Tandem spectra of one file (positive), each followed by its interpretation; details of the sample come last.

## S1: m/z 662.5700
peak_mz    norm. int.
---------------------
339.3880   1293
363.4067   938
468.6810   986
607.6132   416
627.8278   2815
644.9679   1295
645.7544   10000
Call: Composition C41H76NO5+; not identified further. A better scan would help confirm this. Some main peaks are unassigned, so the spectrum may be mixed. Retention time: 3686 s.

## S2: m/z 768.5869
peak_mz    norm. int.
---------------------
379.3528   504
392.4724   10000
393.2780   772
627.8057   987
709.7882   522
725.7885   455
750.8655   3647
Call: Tentative composition C44H83NO7P+. Some main peaks are unassigned, so the spectrum may be mixed. Retention time: 3689 s.

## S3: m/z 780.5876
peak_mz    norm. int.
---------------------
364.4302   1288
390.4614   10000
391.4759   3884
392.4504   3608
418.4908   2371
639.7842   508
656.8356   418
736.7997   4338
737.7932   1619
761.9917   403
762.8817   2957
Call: Tentative composition C45H83NO7P+. Some main peaks are unassigned, so the spectrum may be mixed. Retention time: 3694 s.

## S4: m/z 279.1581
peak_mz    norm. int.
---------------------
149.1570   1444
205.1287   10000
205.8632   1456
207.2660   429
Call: Composition C16H23O4+; not identified further. A better scan would help confirm this. Some main peaks are unassigned, so the spectrum may be mixed. Retention time: 3695 s.

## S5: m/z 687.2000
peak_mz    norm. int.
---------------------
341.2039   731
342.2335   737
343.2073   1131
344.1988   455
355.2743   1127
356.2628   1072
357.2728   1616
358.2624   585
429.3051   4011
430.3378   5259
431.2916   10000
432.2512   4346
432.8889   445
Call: Likely siloxane background ion. A better scan would help confirm this. Retention time: 3701 s.

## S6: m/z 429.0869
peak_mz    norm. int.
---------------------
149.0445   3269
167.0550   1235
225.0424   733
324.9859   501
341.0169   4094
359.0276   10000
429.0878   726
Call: Likely siloxane background ion. Retention time: 3707 s.

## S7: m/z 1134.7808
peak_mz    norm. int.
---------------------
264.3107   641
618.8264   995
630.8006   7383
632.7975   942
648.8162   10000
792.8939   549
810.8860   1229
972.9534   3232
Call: Composition C60H112NO18+; not identified further. A better scan would help confirm this. Retention time: 3708 s.

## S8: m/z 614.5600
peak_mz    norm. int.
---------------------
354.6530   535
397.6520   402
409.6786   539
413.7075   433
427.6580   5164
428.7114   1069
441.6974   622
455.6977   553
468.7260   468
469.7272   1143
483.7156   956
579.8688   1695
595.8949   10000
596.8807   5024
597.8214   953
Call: Tentative composition C37H74NO5+. What was isolated is the M+2 isotope of that ion. Retention time: 3712 s.

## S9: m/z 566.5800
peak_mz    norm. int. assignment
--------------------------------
267.2677   3643       C18H35O+
300.3256   265        C19H42NO+
537.5790   300
548.5759   695        C37H74NO+
566.5853   10000      C37H76NO2+ (precursor)
Call: Ion C37H76NO2+, likely [M+H]+ of C37H75NO2; structure open. Retention time: 3717 s.

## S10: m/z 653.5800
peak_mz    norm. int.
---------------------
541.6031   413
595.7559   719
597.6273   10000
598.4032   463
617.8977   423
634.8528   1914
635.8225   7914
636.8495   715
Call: Likely inorganic or metal-containing ion. A better scan would help confirm this. Retention time: 3720 s.

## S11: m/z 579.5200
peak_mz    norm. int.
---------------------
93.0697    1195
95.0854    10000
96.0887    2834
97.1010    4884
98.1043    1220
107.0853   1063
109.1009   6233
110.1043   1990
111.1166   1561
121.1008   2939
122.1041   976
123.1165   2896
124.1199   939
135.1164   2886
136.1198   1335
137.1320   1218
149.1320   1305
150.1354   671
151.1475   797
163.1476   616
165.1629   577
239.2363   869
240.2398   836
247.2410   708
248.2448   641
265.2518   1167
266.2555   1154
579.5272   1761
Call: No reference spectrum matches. No confident formula. Low-mass fragments fit 165.1629 C12H21+, 163.1476 C12H19+, 151.1475 C11H19+, 149.1320 C11H17+, 137.1320 C10H17+, 135.1164 C10H15+, 123.1165 C9H15+, 121.1008 C9H13+, 111.1166 C8H15+, 109.1009 C8H13+, 107.0853 C8H11+, 97.1010 C7H13+, 95.0854 C7H11+, 93.0697 C7H9+. Retention time: 3723 s.

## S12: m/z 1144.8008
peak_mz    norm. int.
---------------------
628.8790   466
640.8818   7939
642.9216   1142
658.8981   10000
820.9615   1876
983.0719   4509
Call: Tentative composition C62H114NO17+. A better scan would help confirm this. Some main peaks are unassigned, so the spectrum may be mixed. Retention time: 3725 s.

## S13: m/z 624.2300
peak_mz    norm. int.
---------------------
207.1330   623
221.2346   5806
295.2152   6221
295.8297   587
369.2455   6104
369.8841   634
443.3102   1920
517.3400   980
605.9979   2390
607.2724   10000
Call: Likely siloxane background ion. A better scan would help confirm this. Retention time: 3729 s.

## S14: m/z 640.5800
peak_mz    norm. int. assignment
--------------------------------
228.2316   846        C14H30NO+
242.2472   1073       C15H32NO+
256.2629   648        C16H34NO+
264.2681   3623       C18H34N+
282.3145   406        C19H40N+
292.2993   1224       C20H38N+
296.3305   6465       C20H42N+
299.3167   422
352.3923   624        C24H50N+
366.3729   833        C24H48NO+
384.3837   406        C24H50NO2+
424.4502   659        C28H58NO+
436.4861   514        C30H62N+
438.4666   961        C29H60NO+
450.5026   1547       C31H64N+
452.4804   717        C30H62NO+
464.5183   2112       C32H66N+
466.4962   403        C31H64NO+
478.5360   804        C33H68N+
482.4917   2229       C31H64NO2+
496.5080   8179       C32H66NO2+
510.5237   10000      C33H68NO2+
524.5390   5820       C34H70NO2+
538.5541   2050       C35H72NO2+
606.6541   454
622.6506   1735
Call: Tentative composition C39H78NO5+. A better scan would help confirm this. Retention time: 3729 s.

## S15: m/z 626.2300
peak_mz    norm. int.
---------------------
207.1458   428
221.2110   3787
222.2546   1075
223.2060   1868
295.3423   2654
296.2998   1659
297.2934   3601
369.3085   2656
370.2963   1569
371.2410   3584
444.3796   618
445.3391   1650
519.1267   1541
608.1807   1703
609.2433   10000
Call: Likely siloxane background ion. A better scan would help confirm this. Retention time: 3731 s.

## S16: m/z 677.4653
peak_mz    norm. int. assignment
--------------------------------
439.2025   1219       C26H32O4P+
509.2803   1887       C31H42O4P+
565.3433   10000      C35H50O4P+
621.4055   2566       C39H58O4P+
Call: Tentative composition C43H66O4P+. Retention time: 3731 s.

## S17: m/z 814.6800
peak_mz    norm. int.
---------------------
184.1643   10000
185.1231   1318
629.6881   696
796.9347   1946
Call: Tentative composition C46H93N3O6P+. A better scan would help confirm this. Some main peaks are unassigned, so the spectrum may be mixed. Retention time: 3733 s.

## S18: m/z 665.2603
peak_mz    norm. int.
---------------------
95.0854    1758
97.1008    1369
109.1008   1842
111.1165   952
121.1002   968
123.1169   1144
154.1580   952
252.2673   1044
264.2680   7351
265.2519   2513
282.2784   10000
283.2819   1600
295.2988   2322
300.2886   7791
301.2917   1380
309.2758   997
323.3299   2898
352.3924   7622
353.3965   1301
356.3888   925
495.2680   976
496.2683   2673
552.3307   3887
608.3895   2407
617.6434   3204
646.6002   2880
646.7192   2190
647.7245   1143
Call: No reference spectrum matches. No confident formula. Low-mass fragments fit 154.1580 C10H20N+, 123.1169 C9H15+, 111.1165 C8H15+, 109.1008 C8H13+, 97.1008 C7H13+, 95.0854 C7H11+. Retention time: 3735 s.

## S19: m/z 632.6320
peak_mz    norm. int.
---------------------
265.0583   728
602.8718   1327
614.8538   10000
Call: Composition C42H82NO2+; not identified further. A better scan would help confirm this. Some main peaks are unassigned, so the spectrum may be mixed. Retention time: 3737 s.

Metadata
Sample origin: Homo sapiens
Acquired on: LTQ Orbitrap Velos
This injection: method: lipidomics LC-MS/MS positive mode, HSS T3 column, LTQ Orbitrap Velos; time: 0 h; treatment: mock infection; material: primary human airway epithelial cells
Study: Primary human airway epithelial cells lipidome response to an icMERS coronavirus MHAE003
